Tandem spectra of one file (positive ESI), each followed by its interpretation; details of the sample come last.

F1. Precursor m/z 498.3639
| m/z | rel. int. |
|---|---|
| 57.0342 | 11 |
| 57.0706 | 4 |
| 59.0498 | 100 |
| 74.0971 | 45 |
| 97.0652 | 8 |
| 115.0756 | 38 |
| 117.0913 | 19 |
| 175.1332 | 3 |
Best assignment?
Tentative composition C24H52NO9+. This spectrum alone may not be enough to confirm it. Retention time: 7.3 min.
Fragment ions: 117.0913 C6H13O2+; 115.0756 C6H11O2+; 97.0652 C6H9O+; 59.0498 C3H7O+; 57.0706 C4H9+; 57.0342 C3H5O+

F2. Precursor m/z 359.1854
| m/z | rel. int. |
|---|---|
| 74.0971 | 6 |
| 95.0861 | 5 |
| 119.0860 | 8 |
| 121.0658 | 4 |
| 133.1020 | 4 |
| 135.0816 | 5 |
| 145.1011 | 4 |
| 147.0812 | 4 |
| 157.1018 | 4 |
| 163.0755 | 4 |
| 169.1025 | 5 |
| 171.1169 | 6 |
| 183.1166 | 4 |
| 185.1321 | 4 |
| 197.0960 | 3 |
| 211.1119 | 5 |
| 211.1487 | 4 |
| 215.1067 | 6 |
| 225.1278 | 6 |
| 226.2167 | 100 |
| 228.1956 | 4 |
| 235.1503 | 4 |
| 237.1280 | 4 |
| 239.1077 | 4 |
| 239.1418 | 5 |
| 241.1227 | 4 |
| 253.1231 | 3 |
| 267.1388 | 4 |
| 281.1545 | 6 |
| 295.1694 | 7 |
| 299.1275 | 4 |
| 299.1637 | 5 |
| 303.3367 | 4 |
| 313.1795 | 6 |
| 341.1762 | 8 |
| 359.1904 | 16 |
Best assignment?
C21H27O5+; most likely C21H26O5 as [M+H]+. No structure assigned. Much of the strong signal is not assigned to this ion. Retention time: 7.3 min.

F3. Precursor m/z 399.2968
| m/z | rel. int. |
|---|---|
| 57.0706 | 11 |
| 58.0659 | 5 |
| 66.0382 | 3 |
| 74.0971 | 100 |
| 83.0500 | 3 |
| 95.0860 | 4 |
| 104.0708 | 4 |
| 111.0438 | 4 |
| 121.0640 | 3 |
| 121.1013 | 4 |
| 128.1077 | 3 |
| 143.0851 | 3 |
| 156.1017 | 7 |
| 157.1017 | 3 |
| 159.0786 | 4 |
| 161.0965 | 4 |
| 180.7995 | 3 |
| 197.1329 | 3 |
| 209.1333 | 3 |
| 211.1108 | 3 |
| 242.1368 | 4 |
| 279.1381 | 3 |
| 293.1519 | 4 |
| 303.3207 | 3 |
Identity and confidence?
Formula candidates: C20H39N4O4+ (56% of fragment height). By mass alone: 74.0971 C4H12N+. Retention time: 7.4 min.

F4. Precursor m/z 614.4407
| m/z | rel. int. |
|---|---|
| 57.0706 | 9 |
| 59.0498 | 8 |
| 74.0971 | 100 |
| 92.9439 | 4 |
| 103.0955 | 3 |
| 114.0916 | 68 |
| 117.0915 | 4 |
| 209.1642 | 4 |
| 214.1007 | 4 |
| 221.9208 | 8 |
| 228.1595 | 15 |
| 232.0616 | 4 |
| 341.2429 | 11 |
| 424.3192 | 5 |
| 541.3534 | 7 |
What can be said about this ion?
By mass alone: 114.0916 C6H12NO+, 74.0971 C4H12N+, 59.0498 C3H7O+, 57.0706 C4H9+. Retention time: 7.7 min.

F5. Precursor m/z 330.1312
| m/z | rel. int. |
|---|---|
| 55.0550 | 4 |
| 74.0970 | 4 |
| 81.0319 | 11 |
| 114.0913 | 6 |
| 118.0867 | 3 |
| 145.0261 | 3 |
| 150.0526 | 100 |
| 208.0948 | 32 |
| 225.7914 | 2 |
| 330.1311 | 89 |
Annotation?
Tentative composition C16H21NNaO5+. Retention time: 7.7 min.
Fragment ions: 330.1311 precursor; 208.0948 C9H15NNaO3+ (C7H6O2 lost); 150.0526 C6H9NNaO2+ (C10H12O3 lost); 114.0913 C6H12NO+; 81.0319 C3H6NaO+

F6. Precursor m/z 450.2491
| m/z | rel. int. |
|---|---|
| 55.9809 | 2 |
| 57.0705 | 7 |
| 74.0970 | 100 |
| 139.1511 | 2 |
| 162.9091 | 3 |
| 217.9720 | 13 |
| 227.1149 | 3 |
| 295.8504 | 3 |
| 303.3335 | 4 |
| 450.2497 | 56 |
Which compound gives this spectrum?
By mass alone: 74.0970 C4H12N+, 57.0705 C4H9+. Retention time: 7.8 min.

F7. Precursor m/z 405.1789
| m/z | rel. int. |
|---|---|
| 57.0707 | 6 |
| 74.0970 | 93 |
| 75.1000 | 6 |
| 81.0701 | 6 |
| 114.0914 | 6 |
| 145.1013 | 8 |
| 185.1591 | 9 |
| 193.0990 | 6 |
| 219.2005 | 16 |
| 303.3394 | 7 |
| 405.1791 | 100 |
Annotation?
C22H26N2NaO4+; most likely C22H26N2O4 as [M+Na]+. No structure assigned. Another ion of the same compound would help confirm this. Retention time: 7.9 min.
Fragment ions: 405.1791 precursor; 145.1013 C11H13+; 114.0914 C6H12NO+; 81.0701 C6H9+; 74.0970 C4H12N+; 57.0707 C4H9+

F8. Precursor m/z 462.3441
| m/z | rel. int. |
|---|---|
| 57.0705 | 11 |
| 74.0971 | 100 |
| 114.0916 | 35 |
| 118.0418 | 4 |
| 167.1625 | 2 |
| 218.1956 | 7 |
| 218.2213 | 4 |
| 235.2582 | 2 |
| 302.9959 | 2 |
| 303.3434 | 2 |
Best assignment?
Formula candidates: C24H48NO7+ (67% of fragment height). By mass alone: 114.0916 C6H12NO+, 74.0971 C4H12N+, 57.0705 C4H9+. Retention time: 7.9 min.

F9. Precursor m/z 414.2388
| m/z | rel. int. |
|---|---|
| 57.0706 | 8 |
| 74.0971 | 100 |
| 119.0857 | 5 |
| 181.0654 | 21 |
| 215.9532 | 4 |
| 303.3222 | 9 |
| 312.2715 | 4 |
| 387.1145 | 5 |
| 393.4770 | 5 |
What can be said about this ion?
Formula candidates: C23H32N3O4+ (54% of fragment height). The first would be C23H31N3O4 as [M+H]+. Assuming C23H32N3O4+: fragments: 181.0654 C13H9O+, 119.0857 C9H11+, 74.0971 C4H12N+, 57.0706 C4H9+. Retention time: 7.9 min.

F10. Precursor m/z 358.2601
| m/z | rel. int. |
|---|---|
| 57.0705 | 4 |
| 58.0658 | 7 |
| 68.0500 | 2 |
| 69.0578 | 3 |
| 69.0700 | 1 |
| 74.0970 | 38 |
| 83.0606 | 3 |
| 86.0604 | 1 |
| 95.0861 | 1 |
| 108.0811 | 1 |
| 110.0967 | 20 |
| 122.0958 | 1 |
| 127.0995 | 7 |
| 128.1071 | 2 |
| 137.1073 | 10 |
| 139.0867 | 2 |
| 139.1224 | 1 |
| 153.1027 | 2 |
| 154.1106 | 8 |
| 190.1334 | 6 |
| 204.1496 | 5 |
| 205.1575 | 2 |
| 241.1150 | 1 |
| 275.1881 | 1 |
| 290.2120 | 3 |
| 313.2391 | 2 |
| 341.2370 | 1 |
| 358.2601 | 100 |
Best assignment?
Formula candidates: C19H36NO5+ (51% of fragment height); C20H32N5O+ (79% of fragment height). By mass alone: 153.1027 C8H13N2O+, 139.0867 C7H11N2O+, 137.1073 C8H13N2+, 110.0967 C7H12N+, 83.0606 C4H7N2+, 74.0970 C4H12N+, 57.0705 C4H9+. Retention time: 8.1 min.

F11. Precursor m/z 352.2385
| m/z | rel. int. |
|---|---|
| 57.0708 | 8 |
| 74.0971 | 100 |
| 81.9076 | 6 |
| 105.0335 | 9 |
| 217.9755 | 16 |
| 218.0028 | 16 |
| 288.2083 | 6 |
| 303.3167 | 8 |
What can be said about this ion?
Formula candidates: C22H30N3O+ (49% of fragment height). The first would be C22H29N3O as [M+H]+. Assuming C22H30N3O+: fragments: 288.2083 C17H26N3O+, 105.0335 C7H5O+, 74.0971 C4H12N+, 57.0708 C4H9+. Retention time: 8.3 min.

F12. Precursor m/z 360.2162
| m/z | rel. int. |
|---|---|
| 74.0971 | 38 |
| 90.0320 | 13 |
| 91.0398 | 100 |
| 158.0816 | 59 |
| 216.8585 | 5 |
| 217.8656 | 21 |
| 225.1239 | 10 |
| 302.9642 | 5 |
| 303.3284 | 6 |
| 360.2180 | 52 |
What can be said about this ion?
By mass alone: 158.0816 C7H12NO3+, 74.0971 C4H12N+. Retention time: 8.3 min.

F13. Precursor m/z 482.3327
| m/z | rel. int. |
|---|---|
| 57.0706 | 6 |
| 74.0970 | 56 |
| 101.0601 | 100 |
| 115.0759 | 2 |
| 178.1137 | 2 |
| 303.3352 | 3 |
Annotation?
Formula candidates: C23H48NO9+ (67% of fragment height). Assuming C23H48NO9+: fragments: 101.0601 C5H9O2+, 57.0706 C4H9+. Retention time: 8.4 min.

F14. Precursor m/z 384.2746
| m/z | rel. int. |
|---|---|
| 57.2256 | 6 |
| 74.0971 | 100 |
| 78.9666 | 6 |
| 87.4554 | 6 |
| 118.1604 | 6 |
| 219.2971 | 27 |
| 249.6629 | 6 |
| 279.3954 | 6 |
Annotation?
Tentative composition C21H38NO5+. Retention time: 8.6 min.
Fragment ions: 74.0971 C4H12N+

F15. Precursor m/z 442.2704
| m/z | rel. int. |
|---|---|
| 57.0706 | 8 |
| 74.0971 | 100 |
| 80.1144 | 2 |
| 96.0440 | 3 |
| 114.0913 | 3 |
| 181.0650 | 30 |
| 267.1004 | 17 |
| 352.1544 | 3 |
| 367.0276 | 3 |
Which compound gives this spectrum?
Formula candidates: C25H36N3O4+ (69% of fragment height). The first would be C25H35N3O4 as [M+H]+. Assuming C25H36N3O4+: assigned ions: 181.0650 C13H9O+, 74.0971 C4H12N+, 57.0706 C4H9+. Retention time: 8.6 min.

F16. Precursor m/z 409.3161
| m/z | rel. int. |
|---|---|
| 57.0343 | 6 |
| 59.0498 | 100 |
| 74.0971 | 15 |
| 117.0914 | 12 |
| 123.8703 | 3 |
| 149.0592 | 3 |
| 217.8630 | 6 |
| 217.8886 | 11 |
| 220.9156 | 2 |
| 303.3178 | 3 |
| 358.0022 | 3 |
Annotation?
Tentative composition C21H45O7+. Retention time: 8.6 min.
Chance of each structure for C21H44O7 [M+H]+: CC(O)COC(C)COC(C)COC(C)COC(C)COC(C)COC(C)C (in silico) (0.13); not listed (0.87)
Fragment ions: 117.0914 C6H13O2+; 59.0498 C3H7O+; 57.0343 C3H5O+

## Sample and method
Source given for the study: environmental samples
Mass spectrometer: Q Exactive HF
Preparation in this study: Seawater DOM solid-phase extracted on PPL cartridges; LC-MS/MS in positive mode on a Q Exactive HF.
Sample metadata: extract: PPL solid-phase extraction; method: LC-MS/MS positive mode, Q Exactive HF; material: seawater dissolved organic matter; setting: ocean cast 12
Project: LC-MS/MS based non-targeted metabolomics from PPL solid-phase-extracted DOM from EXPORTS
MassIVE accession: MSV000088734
